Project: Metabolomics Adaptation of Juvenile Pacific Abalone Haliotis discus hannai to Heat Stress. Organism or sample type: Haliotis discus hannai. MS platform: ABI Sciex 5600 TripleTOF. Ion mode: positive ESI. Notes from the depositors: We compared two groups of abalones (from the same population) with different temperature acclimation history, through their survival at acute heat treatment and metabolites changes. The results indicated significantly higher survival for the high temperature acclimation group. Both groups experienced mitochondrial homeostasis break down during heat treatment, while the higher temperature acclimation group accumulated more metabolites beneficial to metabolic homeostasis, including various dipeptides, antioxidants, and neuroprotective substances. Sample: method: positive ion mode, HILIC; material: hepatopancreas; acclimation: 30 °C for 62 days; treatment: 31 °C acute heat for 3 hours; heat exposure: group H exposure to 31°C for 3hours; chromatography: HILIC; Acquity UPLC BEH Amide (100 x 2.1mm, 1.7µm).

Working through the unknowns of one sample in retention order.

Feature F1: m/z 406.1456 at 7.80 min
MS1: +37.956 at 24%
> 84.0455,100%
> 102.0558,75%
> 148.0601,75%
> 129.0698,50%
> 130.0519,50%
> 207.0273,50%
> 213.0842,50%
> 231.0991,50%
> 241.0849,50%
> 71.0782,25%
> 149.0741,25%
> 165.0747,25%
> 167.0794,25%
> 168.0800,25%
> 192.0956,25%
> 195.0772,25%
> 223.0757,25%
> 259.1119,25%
Fragments with one fitting formula: 102.0558 C4H8NO2+, 84.0455 C4H6NO+. Commonly read as 84.0455 (glutamate or glutamine fragment), though other structures fit. No confident formula. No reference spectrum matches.

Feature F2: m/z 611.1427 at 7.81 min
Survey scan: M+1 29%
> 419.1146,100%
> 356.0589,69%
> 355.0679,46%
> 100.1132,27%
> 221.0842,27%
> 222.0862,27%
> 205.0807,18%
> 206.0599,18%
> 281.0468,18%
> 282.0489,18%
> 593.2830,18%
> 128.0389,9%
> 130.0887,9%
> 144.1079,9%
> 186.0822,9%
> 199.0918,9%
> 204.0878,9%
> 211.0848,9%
Fragments with one fitting formula: 130.0887 C6H12NO2+, 100.1132 C6H14N+. No confident formula. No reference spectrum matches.

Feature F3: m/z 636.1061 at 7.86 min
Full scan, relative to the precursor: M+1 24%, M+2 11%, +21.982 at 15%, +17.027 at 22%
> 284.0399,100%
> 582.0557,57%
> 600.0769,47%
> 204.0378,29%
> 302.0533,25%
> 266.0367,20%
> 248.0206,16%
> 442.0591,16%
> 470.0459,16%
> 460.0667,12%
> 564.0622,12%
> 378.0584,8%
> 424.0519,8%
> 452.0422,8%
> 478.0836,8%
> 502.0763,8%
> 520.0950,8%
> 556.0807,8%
Tentative formulas, best first: C27H27NO15P+ (score 0.25, explains 100%). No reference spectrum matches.

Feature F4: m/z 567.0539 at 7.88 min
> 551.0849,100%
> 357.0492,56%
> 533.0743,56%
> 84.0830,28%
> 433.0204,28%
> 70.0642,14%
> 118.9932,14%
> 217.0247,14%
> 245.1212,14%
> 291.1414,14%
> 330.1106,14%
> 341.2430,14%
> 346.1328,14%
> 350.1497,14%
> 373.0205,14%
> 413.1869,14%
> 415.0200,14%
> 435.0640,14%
Losses from the precursor: H2S to 533.0743. Fragments with one fitting formula: 84.0830 C5H10N+, 70.0642 C4H8N+. Commonly read as 84.0830 (lysine or pipecolate immonium), though other structures fit. No confident formula. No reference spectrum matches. The spectrum may be mixed.

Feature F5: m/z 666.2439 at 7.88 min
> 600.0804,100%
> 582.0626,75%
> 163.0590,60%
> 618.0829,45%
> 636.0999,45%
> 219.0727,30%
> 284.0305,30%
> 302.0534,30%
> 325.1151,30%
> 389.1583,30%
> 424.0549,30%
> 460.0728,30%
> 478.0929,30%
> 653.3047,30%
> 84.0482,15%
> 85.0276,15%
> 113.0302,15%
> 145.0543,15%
Tentative composition C24H44NO20+. The spectrum may be mixed.

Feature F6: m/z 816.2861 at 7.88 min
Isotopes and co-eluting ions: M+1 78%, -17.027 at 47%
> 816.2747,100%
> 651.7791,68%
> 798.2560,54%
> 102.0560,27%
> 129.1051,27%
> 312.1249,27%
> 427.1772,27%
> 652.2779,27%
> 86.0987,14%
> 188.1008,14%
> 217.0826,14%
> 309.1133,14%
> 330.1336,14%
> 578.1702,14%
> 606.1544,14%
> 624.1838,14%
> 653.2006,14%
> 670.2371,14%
Losses from the precursor: C6H10O4 to 670.2371. Fragments with one fitting formula: 102.0560 C4H8NO2+, 86.0987 C5H12N+. Commonly read as 86.0987 (leucine or isoleucine immonium), though other structures fit. No confident formula. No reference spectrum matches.

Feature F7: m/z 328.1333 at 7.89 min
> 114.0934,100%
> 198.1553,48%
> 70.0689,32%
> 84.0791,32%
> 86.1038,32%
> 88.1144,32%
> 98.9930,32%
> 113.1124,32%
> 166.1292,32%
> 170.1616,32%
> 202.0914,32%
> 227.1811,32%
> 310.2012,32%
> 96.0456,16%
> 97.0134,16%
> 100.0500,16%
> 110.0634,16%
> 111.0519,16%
Fragments with one fitting formula: 114.0934 C6H12NO+, 100.0500 C3H6N3O+. No confident formula. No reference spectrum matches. The spectrum may be mixed.

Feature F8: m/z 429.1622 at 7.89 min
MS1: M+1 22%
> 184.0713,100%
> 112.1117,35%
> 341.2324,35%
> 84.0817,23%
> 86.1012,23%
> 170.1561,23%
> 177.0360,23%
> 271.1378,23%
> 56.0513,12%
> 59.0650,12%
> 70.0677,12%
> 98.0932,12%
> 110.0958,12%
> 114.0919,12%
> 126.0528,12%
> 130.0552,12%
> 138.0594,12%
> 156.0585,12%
Fragments with one fitting formula: 112.1117 C7H14N+, 84.0817 C5H10N+, 56.0513 C3H6N+. Commonly read as 84.0817 (lysine or pipecolate immonium), though other structures fit. No confident formula. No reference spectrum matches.
